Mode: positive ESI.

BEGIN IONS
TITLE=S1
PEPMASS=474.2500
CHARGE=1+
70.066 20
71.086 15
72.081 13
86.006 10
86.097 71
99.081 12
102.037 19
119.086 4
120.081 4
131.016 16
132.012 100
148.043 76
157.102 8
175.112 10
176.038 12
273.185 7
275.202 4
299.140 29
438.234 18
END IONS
C23H40NO7S+; most likely C23H39NO7S as [M+H]+. No structure assigned. Retention time: 3.8 min.
Peak formulas, by exact mass: 70.066 = C4H8N+ | 71.086 = C5H11+ | 72.081 = C4H10N+ | 86.006 = C3H4NS+ | 86.097 = C5H12N+ | 99.081 = C6H11O+ | 102.037 = C4H8NS+ | 119.086 = C9H11+ | 120.081 = C8H10N+ | 131.016 = C5H7O2S+ | 132.012 = C4H6NO2S+ | 148.043 = C5H10NO2S+ | 157.102 = C12H13+ | 175.112 = C12H15O+ | 176.038 = C6H10NO3S+ | 273.185 = C18H25O2+ | 275.202 = C18H27O2+

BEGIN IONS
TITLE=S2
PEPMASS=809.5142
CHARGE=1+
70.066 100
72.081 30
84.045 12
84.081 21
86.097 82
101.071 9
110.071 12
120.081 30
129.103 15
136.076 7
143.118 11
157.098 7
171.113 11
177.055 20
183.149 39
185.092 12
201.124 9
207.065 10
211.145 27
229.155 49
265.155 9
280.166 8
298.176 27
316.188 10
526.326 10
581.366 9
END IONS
[M+H]+ of C39H68N8O10; a weak lead is CCC(C)C(NC(=O)C(N)CO)C(=O)NC(C(=O)N1CCCC1C(=O)NCC(=O)NC(CC(C)C)C(=O)N1CCCC1C(=O)NC(CC(C)C)C(=O)O)C(C)CC or something close to it. Retention time: 4.0 min.
Peak formulas, by exact mass: 70.066 = C4H8N+ | 72.081 = C4H10N+ | 84.045 = C4H6NO+ | 84.081 = C5H10N+ | 86.097 = C5H12N+ | 101.071 = C4H9N2O+ | 110.071 = C5H8N3+ | 120.081 = C8H10N+ | 136.076 = C8H10NO+ | 143.118 = C7H15N2O+ | 157.098 = C7H13N2O2+ | 171.113 = C8H15N2O2+ | 177.055 = C10H9O3+ | 183.149 = C10H19N2O+ | 185.092 = C8H13N2O3+ | 201.124 = C9H17N2O3+ | 207.065 = C11H11O4+ | 211.145 = C11H19N2O2+ | 229.155 = C11H21N2O3+ | 265.155 = C14H21N2O3+ | 280.166 = C14H22N3O3+ | 298.176 = C14H24N3O4+ | 581.366 = C28H49N6O7+

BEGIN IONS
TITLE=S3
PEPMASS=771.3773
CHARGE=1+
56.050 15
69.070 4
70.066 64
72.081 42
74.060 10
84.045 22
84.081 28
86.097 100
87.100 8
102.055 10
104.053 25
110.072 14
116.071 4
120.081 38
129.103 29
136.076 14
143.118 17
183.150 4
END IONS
Small ions: 143.118 C7H15N2O+, 136.076 C8H10NO+, 120.081 C8H10N+, 110.072 C5H8N3+, 102.055 C4H8NO2+, 86.097 C5H12N+, 84.081 C5H10N+, 84.045 C4H6NO+, 74.060 C3H8NO+, 72.081 C4H10N+, 70.066 C4H8N+, 56.050 C3H6N+. Commonly read as 120.081 (phenylalanine immonium), 86.097 (leucine or isoleucine immonium), 84.081 (lysine or pipecolate immonium), though other structures fit. Retention time: 4.0 min.

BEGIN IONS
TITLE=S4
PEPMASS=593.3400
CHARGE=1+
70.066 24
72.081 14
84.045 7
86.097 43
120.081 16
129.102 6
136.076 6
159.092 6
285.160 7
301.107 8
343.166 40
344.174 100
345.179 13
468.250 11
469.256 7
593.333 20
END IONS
Small ions: 159.092 C10H11N2+, 136.076 C8H10NO+, 120.081 C8H10N+, 86.097 C5H12N+, 84.045 C4H6NO+, 72.081 C4H10N+, 70.066 C4H8N+. Commonly read as 120.081 (phenylalanine immonium), 86.097 (leucine or isoleucine immonium), 70.066 (proline immonium), though other structures fit. Retention time: 3.8 min.

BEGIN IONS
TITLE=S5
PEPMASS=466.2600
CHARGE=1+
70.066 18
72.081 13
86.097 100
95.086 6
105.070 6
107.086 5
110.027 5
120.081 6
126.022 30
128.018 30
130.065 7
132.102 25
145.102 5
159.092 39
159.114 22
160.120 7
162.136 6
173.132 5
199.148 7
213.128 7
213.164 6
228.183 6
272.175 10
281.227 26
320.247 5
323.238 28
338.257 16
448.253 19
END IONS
Tentative composition C28H36NO5+. The call may need more than this one scan. Retention time: 3.8 min.
Peak formulas, by exact mass: 70.066 = C4H8N+ | 72.081 = C4H10N+ | 86.097 = C5H12N+ | 95.086 = C7H11+ | 105.070 = C8H9+ | 107.086 = C8H11+ | 120.081 = C8H10N+ | 130.065 = C9H8N+ | 132.102 = C6H14NO2+ | 145.102 = C11H13+ | 173.132 = C13H17+ | 199.148 = C15H19+ | 213.128 = C15H17O+ | 213.164 = C16H21+ | 281.227 = C21H29+ | 323.238 = C23H31O+

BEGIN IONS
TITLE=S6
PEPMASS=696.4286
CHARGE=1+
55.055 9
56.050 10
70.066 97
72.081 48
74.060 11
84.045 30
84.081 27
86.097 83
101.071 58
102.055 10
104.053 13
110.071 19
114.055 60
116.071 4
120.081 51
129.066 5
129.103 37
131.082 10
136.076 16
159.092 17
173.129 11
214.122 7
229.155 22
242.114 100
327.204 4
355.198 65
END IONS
Tentative composition C33H58N7O9+. Retention time: 3.9 min.
Peak formulas, by exact mass: 55.055 = C4H7+ | 56.050 = C3H6N+ | 70.066 = C4H8N+ | 72.081 = C4H10N+ | 74.060 = C3H8NO+ | 84.045 = C4H6NO+ | 84.081 = C5H10N+ | 86.097 = C5H12N+ | 101.071 = C4H9N2O+ | 102.055 = C4H8NO2+ | 110.071 = C5H8N3+ | 114.055 = C5H8NO2+ | 116.071 = C5H10NO2+ | 120.081 = C8H10N+ | 129.066 = C5H9N2O2+ | 131.082 = C5H11N2O2+ | 136.076 = C8H10NO+ | 159.092 = C10H11N2+ | 173.129 = C8H17N2O2+ | 229.155 = C11H21N2O3+ | 242.114 = C10H16N3O4+

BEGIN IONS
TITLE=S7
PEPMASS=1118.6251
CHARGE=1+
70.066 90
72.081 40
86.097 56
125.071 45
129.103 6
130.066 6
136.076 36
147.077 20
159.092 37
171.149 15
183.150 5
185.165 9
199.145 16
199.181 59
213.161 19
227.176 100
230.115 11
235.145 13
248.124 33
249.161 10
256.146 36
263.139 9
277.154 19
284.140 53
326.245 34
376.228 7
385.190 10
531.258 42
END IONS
C56H84N11O13+; most likely C56H83N11O13 as [M+H]+. No structure assigned. Retention time: 3.8 min.
Chance of each structure for C56H83N11O13 [M+H]+: CC(C)CC(N)C(=O)NC(CC(C)C)C(=O)NC(C(=O)NC(C(=O)NC(Cc1ccc(O)cc1)C(=O)N1CCCC1C(=O)NC(Cc1c[nH]c2ccccc12)C(=O)NC(C(=O)NC(CCC(N)=O)C(=O)O)C(C)O)C(C)C)C(C)C (in silico), p=0.16 | not listed, p=0.84
Peak formulas, by exact mass: 70.066 = C4H8N+ | 72.081 = C4H10N+ | 86.097 = C5H12N+ | 125.071 = C6H9N2O+ | 130.066 = C9H8N+ | 136.076 = C8H10NO+ | 147.077 = C5H11N2O3+ | 159.092 = C10H11N2+ | 171.149 = C9H19N2O+ | 183.150 = C10H19N2O+ | 185.165 = C10H21N2O+ | 199.145 = C10H19N2O2+ | 199.181 = C11H23N2O+ | 213.161 = C11H21N2O2+ | 227.176 = C12H23N2O2+ | 235.145 = C13H19N2O2+ | 248.124 = C9H18N3O5+ | 249.161 = C14H21N2O2+ | 256.146 = C15H18N3O+ | 263.139 = C14H19N2O3+ | 277.154 = C15H21N2O3+ | 284.140 = C16H18N3O2+ | 326.245 = C17H32N3O3+

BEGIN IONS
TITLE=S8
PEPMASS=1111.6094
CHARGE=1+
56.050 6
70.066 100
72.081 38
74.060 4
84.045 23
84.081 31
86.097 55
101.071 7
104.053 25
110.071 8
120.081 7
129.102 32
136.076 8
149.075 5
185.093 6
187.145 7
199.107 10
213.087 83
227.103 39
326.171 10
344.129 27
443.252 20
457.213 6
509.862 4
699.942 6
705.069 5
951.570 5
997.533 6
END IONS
Small ions: 136.076 C8H10NO+, 120.081 C8H10N+, 110.071 C5H8N3+, 101.071 C4H9N2O+, 86.097 C5H12N+, 84.081 C5H10N+, 84.045 C4H6NO+, 72.081 C4H10N+, 70.066 C4H8N+, 56.050 C3H6N+. Commonly read as 86.097 (leucine or isoleucine immonium), 84.081 (lysine or pipecolate immonium), 84.045 (glutamate or glutamine fragment), though other structures fit. Retention time: 3.8 min.

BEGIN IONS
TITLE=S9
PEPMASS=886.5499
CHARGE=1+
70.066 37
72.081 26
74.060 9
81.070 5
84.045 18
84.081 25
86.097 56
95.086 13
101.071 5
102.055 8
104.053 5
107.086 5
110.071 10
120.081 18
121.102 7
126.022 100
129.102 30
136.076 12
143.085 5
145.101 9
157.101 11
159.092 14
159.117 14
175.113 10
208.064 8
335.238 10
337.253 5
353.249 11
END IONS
Small ions: 159.117 C12H15+, 159.092 C10H11N2+, 157.101 C12H13+, 145.101 C11H13+, 136.076 C8H10NO+, 121.102 C9H13+, 120.081 C8H10N+, 110.071 C5H8N3+, 102.055 C4H8NO2+, 95.086 C7H11+, 86.097 C5H12N+, 84.081 C5H10N+, 84.045 C4H6NO+, 74.060 C3H8NO+, 72.081 C4H10N+, 70.066 C4H8N+. Commonly read as 120.081 (phenylalanine immonium), 86.097 (leucine or isoleucine immonium), 84.081 (lysine or pipecolate immonium), though other structures fit. Retention time: 3.9 min.

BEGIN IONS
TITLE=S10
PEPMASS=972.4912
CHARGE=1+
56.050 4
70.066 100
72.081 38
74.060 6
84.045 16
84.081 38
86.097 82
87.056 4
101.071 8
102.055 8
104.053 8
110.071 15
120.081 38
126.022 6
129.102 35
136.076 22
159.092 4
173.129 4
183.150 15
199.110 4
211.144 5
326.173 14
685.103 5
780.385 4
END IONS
C50H67N8O12+; most likely C50H66N8O12 as [M+H]+. No structure assigned. The selected precursor is its M+1 isotope peak. Retention time: 3.9 min.

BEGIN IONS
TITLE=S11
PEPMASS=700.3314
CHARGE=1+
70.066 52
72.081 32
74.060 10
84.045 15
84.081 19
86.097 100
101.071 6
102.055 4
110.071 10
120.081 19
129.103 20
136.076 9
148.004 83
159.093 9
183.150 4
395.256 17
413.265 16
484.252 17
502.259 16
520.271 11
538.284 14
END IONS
Ranked ion formulas (unconfirmed): C39H44F2N5O5+ (100% of fragment height). Small ions: 136.076 C8H10NO+, 120.081 C8H10N+, 110.071 C5H8N3+, 101.071 C4H9N2O+, 86.097 C5H12N+, 84.081 C5H10N+, 84.045 C4H6NO+, 74.060 C3H8NO+, 72.081 C4H10N+, 70.066 C4H8N+. Commonly read as 120.081 (phenylalanine immonium), 86.097 (leucine or isoleucine immonium), 84.081 (lysine or pipecolate immonium), though other structures fit. Retention time: 3.9 min.

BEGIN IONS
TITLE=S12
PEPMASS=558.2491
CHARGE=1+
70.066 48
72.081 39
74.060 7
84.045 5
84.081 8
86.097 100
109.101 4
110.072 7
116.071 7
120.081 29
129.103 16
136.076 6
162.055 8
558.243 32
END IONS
Ranked ion formulas (unconfirmed): C21H40N3O14+ (91% of fragment height). Small ions: 136.076 C8H10NO+, 120.081 C8H10N+, 116.071 C5H10NO2+, 86.097 C5H12N+, 84.081 C5H10N+, 84.045 C4H6NO+, 74.060 C3H8NO+, 72.081 C4H10N+, 70.066 C4H8N+. Commonly read as 120.081 (phenylalanine immonium), 86.097 (leucine or isoleucine immonium), 70.066 (proline immonium), though other structures fit. Retention time: 4.0 min.

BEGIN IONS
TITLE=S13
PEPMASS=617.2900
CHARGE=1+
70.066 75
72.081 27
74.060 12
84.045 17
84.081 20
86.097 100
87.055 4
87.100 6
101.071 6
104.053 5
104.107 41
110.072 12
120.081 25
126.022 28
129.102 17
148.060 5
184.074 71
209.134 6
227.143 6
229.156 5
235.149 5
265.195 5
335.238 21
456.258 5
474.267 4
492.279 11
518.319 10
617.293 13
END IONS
Small ions: 120.081 C8H10N+, 104.107 C5H14NO+, 101.071 C4H9N2O+, 86.097 C5H12N+, 84.081 C5H10N+, 84.045 C4H6NO+, 74.060 C3H8NO+, 72.081 C4H10N+, 70.066 C4H8N+. Commonly read as 120.081 (phenylalanine immonium), 104.107 (choline), 84.081 (lysine or pipecolate immonium), though other structures fit. Retention time: 3.9 min.

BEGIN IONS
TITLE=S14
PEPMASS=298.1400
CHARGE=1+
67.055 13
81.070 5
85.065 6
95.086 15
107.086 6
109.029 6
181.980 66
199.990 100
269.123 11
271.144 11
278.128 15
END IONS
Small ions: 109.029 C6H5O2+, 107.086 C8H11+, 95.086 C7H11+, 85.065 C5H9O+, 81.070 C6H9+, 67.055 C5H7+. Retention time: 3.8 min.

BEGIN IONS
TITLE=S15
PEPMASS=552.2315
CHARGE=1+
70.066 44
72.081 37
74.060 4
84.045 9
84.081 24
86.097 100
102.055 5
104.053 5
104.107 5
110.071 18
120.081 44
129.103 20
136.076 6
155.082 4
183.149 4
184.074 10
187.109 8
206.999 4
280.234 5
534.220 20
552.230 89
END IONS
Ranked ion formulas (unconfirmed): C27H35N3NaO8+ (94% of fragment height); C25H30N9O6+ (93% of fragment height). The first would be C27H35N3O8 as [M+Na]+. If C27H35N3NaO8+: main product ions: 534.220 C27H33N3NaO7+, 187.109 C11H16NaO+, 184.074 C10H11NNaO+, 183.149 C10H19N2O+, 155.082 C7H11N2O2+, 136.076 C8H10NO+, 120.081 C8H10N+, 110.071 C5H8N3+, 104.107 C5H14NO+, 102.055 C4H8NO2+, 86.097 C5H12N+, 84.081 C5H10N+, 84.045 C4H6NO+, 74.060 C3H8NO+, 72.081 C4H10N+, 70.066 C4H8N+. Precursor loses H2O to 534.220. Retention time: 4.0 min.

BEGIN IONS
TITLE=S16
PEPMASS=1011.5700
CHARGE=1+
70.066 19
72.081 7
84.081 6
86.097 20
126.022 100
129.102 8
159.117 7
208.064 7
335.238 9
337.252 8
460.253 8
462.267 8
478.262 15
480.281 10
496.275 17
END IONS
Small ions: 159.117 C12H15+, 86.097 C5H12N+, 84.081 C5H10N+, 72.081 C4H10N+, 70.066 C4H8N+. Commonly read as 86.097 (leucine or isoleucine immonium), 70.066 (proline immonium), though other structures fit. Retention time: 3.9 min.

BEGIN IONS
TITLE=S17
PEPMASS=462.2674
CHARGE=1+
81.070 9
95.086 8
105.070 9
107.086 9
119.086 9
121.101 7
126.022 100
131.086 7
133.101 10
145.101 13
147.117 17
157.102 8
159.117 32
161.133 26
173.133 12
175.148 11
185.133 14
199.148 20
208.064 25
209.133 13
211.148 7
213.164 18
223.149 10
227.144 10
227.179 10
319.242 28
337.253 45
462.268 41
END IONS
Tentative composition C26H40NO4S+. Retention time: 3.9 min.
Peak formulas, by exact mass: 81.070 = C6H9+ | 95.086 = C7H11+ | 105.070 = C8H9+ | 107.086 = C8H11+ | 119.086 = C9H11+ | 121.101 = C9H13+ | 126.022 = C2H8NO3S+ | 131.086 = C10H11+ | 133.101 = C10H13+ | 145.101 = C11H13+ | 147.117 = C11H15+ | 157.102 = C12H13+ | 159.117 = C12H15+ | 161.133 = C12H17+ | 173.133 = C13H17+ | 175.148 = C13H19+ | 185.133 = C14H17+ | 199.148 = C15H19+ | 208.064 = C7H14NO4S+ | 209.133 = C16H17+ | 211.148 = C16H19+ | 213.164 = C16H21+ | 223.149 = C17H19+ | 227.144 = C16H19O+ | 227.179 = C17H23+ | 319.242 = C24H31+ | 337.253 = C24H33O+ | 462.268 = C26H40NO4S+ (precursor)

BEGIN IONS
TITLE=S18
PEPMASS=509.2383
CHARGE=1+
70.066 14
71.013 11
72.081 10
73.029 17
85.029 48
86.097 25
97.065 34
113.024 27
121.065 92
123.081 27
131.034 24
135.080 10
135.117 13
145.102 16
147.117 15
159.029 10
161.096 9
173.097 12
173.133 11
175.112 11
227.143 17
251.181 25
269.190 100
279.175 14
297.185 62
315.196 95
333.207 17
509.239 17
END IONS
Precursor loses C6H8O6 to 333.207. Small ions: 173.133 C13H17+, 147.117 C11H15+, 145.102 C11H13+, 135.117 C10H15+, 131.034 C5H7O4+, 123.081 C8H11O+, 121.065 C8H9O+, 113.024 C5H5O3+, 97.065 C6H9O+, 86.097 C5H12N+, 85.029 C4H5O2+, 73.029 C3H5O2+, 72.081 C4H10N+, 71.013 C3H3O2+, 70.066 C4H8N+. Commonly read as 86.097 (leucine or isoleucine immonium), though other structures fit. Retention time: 3.9 min.

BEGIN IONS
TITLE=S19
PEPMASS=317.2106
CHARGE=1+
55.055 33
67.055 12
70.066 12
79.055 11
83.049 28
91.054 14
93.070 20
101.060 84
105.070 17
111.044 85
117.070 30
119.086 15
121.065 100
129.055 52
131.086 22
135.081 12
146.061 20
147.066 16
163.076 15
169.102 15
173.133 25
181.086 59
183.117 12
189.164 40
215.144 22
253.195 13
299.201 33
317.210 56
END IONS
Precursor loses H2O to 299.201, CH2O2 + H2O to 253.195. Small ions: 173.133 C13H17+, 169.102 C13H13+, 135.081 C9H11O+, 131.086 C10H11+, 129.055 C6H9O3+, 121.065 C8H9O+, 119.086 C9H11+, 117.070 C9H9+, 111.044 C6H7O2+, 105.070 C8H9+, 101.060 C5H9O2+, 93.070 C7H9+, 91.054 C7H7+, 83.049 C5H7O+, 79.055 C6H7+, 70.066 C4H8N+, 67.055 C5H7+, 55.055 C4H7+. Retention time: 3.9 min.

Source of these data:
Source: Mus musculus
MS platform: Q Exactive
Study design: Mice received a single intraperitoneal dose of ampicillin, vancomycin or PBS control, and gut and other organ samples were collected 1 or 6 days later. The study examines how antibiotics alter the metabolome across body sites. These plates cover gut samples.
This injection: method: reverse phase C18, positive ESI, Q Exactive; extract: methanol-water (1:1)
Data set: ABX 3D Mouse Plates 1-16
MassIVE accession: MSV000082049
